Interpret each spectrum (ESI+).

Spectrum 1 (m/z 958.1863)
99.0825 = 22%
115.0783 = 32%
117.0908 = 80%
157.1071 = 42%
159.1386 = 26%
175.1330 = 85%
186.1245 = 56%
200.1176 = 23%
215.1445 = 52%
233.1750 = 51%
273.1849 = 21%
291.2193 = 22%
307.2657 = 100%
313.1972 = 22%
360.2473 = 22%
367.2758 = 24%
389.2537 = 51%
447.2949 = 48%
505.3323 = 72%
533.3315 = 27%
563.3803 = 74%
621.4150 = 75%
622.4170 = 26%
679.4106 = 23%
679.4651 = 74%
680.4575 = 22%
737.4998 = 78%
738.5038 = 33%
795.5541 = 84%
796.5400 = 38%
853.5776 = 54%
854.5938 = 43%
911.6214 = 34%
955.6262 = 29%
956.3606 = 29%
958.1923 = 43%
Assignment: Fragments with one fitting formula: 159.1386 C9H19O2+, 117.0908 C6H13O2+. RT = 11.4 min

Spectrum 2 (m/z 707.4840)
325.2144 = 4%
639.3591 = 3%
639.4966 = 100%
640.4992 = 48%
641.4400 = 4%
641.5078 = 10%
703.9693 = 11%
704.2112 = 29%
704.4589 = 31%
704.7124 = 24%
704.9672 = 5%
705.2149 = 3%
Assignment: Tentative formulas, best first: C46H68NaO2S+ (60% of fragment height). RT = 11.5 min

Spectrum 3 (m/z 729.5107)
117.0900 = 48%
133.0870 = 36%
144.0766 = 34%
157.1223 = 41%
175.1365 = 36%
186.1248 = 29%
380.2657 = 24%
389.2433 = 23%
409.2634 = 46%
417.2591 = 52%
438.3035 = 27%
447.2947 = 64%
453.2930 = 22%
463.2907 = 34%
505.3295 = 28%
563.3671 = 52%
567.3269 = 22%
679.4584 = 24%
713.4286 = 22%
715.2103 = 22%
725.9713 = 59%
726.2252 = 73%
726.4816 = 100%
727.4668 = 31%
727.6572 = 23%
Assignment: Fragments with one fitting formula: 157.1223 C9H17O2+, 144.0766 C5H10N3O2+. RT = 11.7 min

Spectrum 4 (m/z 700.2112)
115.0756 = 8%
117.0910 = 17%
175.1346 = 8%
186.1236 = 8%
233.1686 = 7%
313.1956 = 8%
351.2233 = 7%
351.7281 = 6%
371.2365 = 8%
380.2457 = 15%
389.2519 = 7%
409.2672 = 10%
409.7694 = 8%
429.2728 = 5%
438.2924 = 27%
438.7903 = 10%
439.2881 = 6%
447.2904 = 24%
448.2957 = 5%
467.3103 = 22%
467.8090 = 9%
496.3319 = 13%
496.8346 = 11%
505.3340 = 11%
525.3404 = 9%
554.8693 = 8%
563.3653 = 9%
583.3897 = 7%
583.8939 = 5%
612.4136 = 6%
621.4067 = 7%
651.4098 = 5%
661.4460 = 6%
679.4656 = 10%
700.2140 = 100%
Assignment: Fragments with one fitting formula: 117.0910 C6H13O2+, 115.0756 C6H11O2+. RT = 12.3 min

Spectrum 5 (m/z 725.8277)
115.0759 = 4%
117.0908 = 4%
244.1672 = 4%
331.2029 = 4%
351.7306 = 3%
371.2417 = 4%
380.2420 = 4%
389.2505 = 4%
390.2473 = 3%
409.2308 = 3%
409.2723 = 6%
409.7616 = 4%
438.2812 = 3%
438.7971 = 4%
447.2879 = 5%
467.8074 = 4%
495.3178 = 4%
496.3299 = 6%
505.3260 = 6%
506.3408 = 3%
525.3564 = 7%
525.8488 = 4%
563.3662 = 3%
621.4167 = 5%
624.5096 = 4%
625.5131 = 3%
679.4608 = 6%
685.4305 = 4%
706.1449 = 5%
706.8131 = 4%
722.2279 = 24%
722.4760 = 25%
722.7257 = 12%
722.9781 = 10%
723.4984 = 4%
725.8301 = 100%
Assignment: Fragments with one fitting formula: 117.0908 C6H13O2+, 115.0759 C6H11O2+. RT = 12.4 min

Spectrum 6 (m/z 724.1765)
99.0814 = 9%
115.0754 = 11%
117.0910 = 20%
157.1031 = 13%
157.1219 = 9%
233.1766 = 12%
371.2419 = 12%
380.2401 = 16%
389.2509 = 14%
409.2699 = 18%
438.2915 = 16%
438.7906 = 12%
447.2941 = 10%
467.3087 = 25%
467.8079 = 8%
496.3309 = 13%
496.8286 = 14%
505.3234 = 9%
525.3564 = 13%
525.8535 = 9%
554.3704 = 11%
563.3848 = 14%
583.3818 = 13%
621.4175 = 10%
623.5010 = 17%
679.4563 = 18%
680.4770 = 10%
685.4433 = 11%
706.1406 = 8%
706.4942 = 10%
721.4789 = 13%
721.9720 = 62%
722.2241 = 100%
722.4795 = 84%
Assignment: Fragments with one fitting formula: 117.0910 C6H13O2+, 115.0754 C6H11O2+. RT = 12.4 min

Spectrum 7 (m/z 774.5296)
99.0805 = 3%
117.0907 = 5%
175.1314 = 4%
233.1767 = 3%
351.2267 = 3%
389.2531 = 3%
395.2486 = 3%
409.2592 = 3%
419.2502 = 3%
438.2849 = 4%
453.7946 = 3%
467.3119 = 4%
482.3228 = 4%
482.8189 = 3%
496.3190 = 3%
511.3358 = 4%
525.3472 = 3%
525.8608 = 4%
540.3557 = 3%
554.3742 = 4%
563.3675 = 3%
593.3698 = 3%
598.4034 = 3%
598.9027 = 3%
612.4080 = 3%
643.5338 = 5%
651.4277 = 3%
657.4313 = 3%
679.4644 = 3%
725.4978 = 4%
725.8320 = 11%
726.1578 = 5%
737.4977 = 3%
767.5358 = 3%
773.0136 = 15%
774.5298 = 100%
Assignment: Fragments with one fitting formula: 117.0907 C6H13O2+, 99.0805 C6H11O+. RT = 12.6 min

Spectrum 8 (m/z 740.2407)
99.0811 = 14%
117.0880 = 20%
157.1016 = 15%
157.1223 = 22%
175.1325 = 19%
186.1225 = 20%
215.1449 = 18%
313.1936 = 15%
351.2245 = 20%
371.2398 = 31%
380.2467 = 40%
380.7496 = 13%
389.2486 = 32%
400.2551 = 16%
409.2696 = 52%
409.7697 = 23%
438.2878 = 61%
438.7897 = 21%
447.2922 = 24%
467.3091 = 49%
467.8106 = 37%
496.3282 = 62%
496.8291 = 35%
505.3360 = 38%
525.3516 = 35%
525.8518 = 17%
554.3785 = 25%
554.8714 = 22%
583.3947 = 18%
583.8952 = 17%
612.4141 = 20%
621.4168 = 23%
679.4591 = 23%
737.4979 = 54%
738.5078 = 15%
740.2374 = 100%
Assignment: Fragments with one fitting formula: 157.1223 C9H17O2+, 157.1016 C12H13+, 99.0811 C6H11O+. RT = 12.9 min

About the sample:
Source given for the study: food metagenome
MS platform: maXis
Study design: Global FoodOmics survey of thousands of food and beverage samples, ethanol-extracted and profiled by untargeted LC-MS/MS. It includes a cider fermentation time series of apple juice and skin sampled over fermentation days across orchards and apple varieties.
Material: food
Extract: ethanol-water
Method: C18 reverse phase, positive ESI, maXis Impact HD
Study: GFOP - Food - Plate1-26;28
